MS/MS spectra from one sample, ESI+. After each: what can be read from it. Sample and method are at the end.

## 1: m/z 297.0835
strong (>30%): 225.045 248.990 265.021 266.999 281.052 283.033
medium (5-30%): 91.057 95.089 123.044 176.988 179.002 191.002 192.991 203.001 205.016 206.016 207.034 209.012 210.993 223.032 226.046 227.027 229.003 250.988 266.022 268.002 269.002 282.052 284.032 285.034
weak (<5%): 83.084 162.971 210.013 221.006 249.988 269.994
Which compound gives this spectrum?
Reads as siloxane background ion. This scan alone may not settle the call. Retention time: 5.0 min.

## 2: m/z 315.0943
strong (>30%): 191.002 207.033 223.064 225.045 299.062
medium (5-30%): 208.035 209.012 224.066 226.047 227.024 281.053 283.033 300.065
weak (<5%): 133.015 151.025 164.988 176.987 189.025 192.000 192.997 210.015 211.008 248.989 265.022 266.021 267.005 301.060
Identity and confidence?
Reads as siloxane background ion. Retention time: 5.1 min.

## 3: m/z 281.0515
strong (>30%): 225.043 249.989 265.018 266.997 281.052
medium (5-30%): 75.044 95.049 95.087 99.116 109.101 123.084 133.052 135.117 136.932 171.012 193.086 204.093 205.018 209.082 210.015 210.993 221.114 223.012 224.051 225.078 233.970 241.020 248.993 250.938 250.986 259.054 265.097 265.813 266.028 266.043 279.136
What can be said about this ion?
Low-mass fragments fit 75.044 C3H7O2+. No formula scored well. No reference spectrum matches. Retention time: 5.1 min.

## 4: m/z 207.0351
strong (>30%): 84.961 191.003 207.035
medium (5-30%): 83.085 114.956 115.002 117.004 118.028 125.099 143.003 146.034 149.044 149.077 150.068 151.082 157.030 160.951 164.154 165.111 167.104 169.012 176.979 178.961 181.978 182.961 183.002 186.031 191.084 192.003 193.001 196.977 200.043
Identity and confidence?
No formula scored well. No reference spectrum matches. Retention time: 5.1 min.

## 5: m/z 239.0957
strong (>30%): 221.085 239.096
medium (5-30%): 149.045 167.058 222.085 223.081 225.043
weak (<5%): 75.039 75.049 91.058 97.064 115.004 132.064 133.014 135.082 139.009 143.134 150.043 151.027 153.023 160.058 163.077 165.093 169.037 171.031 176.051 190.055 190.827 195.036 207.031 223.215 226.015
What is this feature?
Reads as siloxane background ion. Retention time: 5.1 min.

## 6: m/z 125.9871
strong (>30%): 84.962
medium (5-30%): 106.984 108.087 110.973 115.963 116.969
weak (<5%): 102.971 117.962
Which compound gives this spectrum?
Reads as inorganic or metal-containing ion. Retention time: 5.2 min.

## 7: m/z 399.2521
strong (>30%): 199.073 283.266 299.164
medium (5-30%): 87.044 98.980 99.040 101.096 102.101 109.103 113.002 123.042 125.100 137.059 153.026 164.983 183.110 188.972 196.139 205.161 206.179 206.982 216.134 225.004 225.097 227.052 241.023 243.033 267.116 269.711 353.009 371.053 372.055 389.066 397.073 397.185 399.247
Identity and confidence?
Best ion formula, uncertain: C18H40O7P+. Some main peaks are unassigned, so the spectrum may be mixed. Retention time: 5.2 min.

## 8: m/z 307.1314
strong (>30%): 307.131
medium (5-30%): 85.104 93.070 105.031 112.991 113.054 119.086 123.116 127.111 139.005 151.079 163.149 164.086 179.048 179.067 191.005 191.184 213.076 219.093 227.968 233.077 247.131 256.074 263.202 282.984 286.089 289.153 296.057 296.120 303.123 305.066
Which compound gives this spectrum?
Ion formula C18H20NaO3+; adduct and structure open. Another ion of the same compound would help confirm this. Retention time: 5.2 min.

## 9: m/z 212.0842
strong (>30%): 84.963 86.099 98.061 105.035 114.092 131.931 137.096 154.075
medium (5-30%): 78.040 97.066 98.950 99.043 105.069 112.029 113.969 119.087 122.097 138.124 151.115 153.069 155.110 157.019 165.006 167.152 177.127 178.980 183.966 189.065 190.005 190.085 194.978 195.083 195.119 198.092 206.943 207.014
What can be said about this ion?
Low-mass fragments fit 122.097 C8H12N+, 98.061 C5H8NO+, 97.066 C6H9O+. No formula scored well. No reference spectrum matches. Retention time: 5.2 min.

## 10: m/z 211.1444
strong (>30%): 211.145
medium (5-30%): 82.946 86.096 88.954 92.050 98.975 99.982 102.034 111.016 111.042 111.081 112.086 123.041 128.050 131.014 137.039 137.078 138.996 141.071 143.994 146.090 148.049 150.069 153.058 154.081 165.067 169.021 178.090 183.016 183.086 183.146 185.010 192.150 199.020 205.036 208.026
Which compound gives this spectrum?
Best ion formula, uncertain: C11H19N2O2+. Retention time: 5.3 min.

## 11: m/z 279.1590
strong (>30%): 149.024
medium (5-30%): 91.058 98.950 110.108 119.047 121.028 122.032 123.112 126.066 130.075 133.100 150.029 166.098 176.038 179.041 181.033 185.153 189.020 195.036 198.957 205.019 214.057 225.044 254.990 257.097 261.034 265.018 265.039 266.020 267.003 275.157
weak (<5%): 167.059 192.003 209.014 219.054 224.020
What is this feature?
[M+H]+ of C16H22O4; a weak lead is Dibutyl phthalate, CCCCOC(=O)c1ccccc1C(=O)OCCCC or something close to it. Likely class: Benzene and substituted derivatives. Retention time: 5.3 min.
Candidates for C16H22O4 [M+H]+, with the chance of each: Octyl hydrogen phthalate, CCCCCCCCOC(=O)c1ccccc1C(=O)O, p=24%; Dibutyl phthalate, CCCCOC(=O)c1ccccc1C(=O)OCCCC, p=11%; Diisobutyl phthalate, CC(C)COC(=O)c1ccccc1C(=O)OCC(C)C, p=5%; Butyl isobutyl phthalate, CCCCOC(=O)c1ccccc1C(=O)OCC(C)C, p=5%; something else, p=55%
Peak formulas, by exact mass: 121.028 C7H5O2+ loss of C9H18O2; 149.024 C8H5O3+ loss of C8H18O

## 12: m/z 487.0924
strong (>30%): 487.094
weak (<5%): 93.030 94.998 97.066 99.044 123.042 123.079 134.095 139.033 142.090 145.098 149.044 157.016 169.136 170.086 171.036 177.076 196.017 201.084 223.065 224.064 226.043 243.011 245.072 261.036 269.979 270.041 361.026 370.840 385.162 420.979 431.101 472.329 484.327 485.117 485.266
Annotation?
Low-mass fragments fit 145.098 C6H13N2O2+, 97.066 C6H9O+. No formula scored well. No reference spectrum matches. Retention time: 5.4 min.

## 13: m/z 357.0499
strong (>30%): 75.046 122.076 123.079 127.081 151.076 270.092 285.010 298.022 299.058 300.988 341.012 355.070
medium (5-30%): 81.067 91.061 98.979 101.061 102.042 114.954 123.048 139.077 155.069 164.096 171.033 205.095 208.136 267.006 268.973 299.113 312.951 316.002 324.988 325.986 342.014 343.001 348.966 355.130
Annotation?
Mass differences fit C4H8 to 300.988. Low-mass fragments fit 101.061 C5H9O2+. No formula scored well. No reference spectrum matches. Retention time: 5.4 min.

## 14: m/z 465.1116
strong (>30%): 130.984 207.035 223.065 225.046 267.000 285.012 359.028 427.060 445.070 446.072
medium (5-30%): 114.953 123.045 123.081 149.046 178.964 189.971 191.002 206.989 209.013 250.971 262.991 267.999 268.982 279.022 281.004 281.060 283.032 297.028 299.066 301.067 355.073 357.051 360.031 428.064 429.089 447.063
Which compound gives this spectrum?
Reads as siloxane background ion. This scan alone may not settle the call. Retention time: 5.4 min.

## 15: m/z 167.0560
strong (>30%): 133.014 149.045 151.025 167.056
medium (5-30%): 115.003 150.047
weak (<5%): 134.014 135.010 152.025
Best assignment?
Best ion formula, uncertain: C5H11O6+. Another ion of the same compound would help confirm this. Retention time: 5.4 min.
Peak formulas, by exact mass: 115.003 C4H3O4+ loss of CH8O2; 133.014 C4H5O5+ loss of CH6O; 149.045 C5H9O5+ loss of H2O; 151.025 C4H7O6+ loss of CH4; 167.056 C5H11O6+ (precursor)

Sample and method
Sample origin: Eggerthella lenta
Mass spectrometer: maXis
Study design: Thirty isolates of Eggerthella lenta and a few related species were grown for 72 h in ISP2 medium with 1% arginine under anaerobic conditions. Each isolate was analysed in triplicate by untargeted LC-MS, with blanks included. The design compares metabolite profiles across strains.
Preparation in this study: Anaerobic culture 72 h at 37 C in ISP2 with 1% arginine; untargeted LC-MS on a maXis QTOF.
Method: maXis
Setting: anaerobic, 37 C
Strain: CC82BHI2
Time: 72 h
Medium: ISP2 with 1% arginine
Project: UCSF E lenta cultures of 30 isolates
Repository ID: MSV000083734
